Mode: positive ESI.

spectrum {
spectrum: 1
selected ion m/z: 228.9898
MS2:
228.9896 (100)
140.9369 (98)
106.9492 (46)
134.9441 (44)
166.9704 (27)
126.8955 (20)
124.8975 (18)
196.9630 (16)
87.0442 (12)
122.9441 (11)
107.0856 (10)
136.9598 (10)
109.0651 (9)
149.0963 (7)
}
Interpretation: Losses from the precursor: CH4O to 196.9630. Retention 44 s.

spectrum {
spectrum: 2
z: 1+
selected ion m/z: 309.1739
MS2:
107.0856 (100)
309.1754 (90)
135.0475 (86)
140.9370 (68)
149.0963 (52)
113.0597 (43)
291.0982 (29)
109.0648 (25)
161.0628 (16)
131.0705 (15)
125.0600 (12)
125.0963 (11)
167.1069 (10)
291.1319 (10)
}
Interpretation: Fragments with one fitting formula: 149.0963 C10H13O+, 131.0705 C6H11O3+, 125.0963 C8H13O+, 109.0648 C7H9O+, 107.0856 C8H11+. Retention 48 s.

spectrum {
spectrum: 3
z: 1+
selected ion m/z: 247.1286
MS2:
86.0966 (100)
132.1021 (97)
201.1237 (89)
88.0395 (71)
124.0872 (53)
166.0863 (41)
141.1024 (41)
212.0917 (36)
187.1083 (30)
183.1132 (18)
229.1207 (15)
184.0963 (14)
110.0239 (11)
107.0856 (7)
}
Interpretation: C10H19N2O5+; most likely C10H18N2O5 as [M+H]+. No structure assigned. Likely class: Carboxylic acids and derivatives. (p = 0.96). Retention 122 s.
Assigned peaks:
- 212.0917 C10H14NO4+ (loss of H2O + NH3)
- 201.1237 C9H17N2O3+ (loss of CH2O2)
- 187.1083 C8H15N2O3+ (loss of C2H4O2)
- 184.0963 C9H14NO3+ (loss of CH5NO2)
- 183.1132 C9H15N2O2+ (loss of CH2O2 + H2O)
- 166.0863 C9H12NO2+ (loss of CH7NO3)
- 141.1024 C7H13N2O+ (loss of C3H6O4)
- 132.1021 C6H14NO2+ (loss of C4H5NO3)
- 110.0239 C5H4NO2+ (loss of C5H15NO3)
- 107.0856 C8H11+ (loss of C2H8N2O5)
- 88.0395 C3H6NO2+ (loss of C7H13NO3)
- 86.0966 C5H12N+ (loss of C5H7NO5)
Possible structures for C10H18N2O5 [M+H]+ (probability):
- aspartylleucine, CC(C)CC(NC(=O)C(N)CC(=O)O)C(=O)O (30%)
- Asp-Ile, CCC(C)C(NC(=O)C(N)CC(=O)O)C(=O)O (23%)
- none of these (47%)

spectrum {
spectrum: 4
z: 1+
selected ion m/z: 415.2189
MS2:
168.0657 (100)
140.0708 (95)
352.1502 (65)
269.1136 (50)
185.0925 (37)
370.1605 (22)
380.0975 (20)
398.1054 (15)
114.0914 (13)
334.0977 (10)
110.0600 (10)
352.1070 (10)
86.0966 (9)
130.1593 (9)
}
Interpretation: Ion formula probably C18H31N4O7+. (p = 0.56). Retention 152 s.
Assigned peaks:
- 370.1605 C16H24N3O7+ (loss of C2H7N)
- 352.1502 C16H22N3O6+ (loss of C2H9NO)
- 269.1136 C12H17N2O5+ (loss of C6H14N2O2)
- 185.0925 C8H13N2O3+
- 168.0657 C8H10NO3+
- 140.0708 C7H10NO2+
- 130.1593 C8H20N+
- 114.0914 C6H12NO+
- 110.0600 C6H8NO+
- 86.0966 C5H12N+

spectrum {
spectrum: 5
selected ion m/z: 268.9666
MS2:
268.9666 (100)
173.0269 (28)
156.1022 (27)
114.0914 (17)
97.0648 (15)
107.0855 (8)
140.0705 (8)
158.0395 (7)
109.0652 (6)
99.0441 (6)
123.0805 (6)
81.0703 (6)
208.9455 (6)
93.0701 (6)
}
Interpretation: Losses from the precursor: C2H4O2 to 208.9455. Retention 163 s.

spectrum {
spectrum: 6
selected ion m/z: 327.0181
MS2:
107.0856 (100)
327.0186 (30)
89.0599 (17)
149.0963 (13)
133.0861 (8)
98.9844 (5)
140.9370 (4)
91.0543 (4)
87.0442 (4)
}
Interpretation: Fragments with one fitting formula: 107.0856 C8H11+, 89.0599 C4H9O2+. Commonly read as 89.0599 (polyethylene glycol unit), though other structures fit. Ranked ion formulas (unconfirmed): C14H13ClO5P+, score 0.13. Retention 281 s.

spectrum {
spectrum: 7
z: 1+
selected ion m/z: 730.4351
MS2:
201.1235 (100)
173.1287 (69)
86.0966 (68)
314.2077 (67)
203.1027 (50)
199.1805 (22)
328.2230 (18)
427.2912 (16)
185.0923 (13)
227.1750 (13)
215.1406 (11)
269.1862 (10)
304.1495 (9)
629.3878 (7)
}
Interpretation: Ion formula probably C33H60N7O11+. (p = 0.57). Retention 287 s.
Assigned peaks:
- 629.3878 C29H53N6O9+ (loss of C4H7NO2)
- 328.2230 C16H30N3O4+
- 314.2077 C15H28N3O4+
- 269.1862 C14H25N2O3+
- 227.1750 C12H23N2O2+
- 203.1027 C8H15N2O4+
- 201.1235 C9H17N2O3+
- 199.1805 C11H23N2O+
- 185.0923 C8H13N2O3+
- 173.1287 C8H17N2O2+
- 86.0966 C5H12N+

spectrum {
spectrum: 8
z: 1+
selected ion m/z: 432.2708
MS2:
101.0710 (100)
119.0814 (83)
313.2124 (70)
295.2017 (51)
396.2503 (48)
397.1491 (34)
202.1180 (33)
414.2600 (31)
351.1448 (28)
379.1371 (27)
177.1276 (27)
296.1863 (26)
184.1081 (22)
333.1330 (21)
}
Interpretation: Ion formula probably C20H38N3O7+. (p = 0.80). Retention 294 s.
Assigned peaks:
- 414.2600 C20H36N3O6+ (loss of H2O)
- 396.2503 C20H34N3O5+ (loss of 2 H2O)
- 313.2124 C16H29N2O4+ (loss of C4H9NO3)
- 296.1863 C16H26NO4+ (loss of C4H12N2O3)
- 295.2017 C16H27N2O3+ (loss of C4H11NO4)
- 202.1180 C8H16N3O3+
- 184.1081 C8H14N3O2+
- 177.1276 C12H17O+
- 119.0814 C4H11N2O2+
- 101.0710 C4H9N2O+

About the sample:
Source given for the study: environmental samples
Instrument: Q Exactive
Study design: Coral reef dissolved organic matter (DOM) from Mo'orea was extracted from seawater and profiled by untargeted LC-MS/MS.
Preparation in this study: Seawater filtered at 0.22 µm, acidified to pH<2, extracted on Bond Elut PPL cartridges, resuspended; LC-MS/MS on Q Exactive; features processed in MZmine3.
Method: Q Exactive LC-MS/MS, PPL extract
Setting: coral reef, Mo'orea
Material: seawater DOM (PPL extract)
Project: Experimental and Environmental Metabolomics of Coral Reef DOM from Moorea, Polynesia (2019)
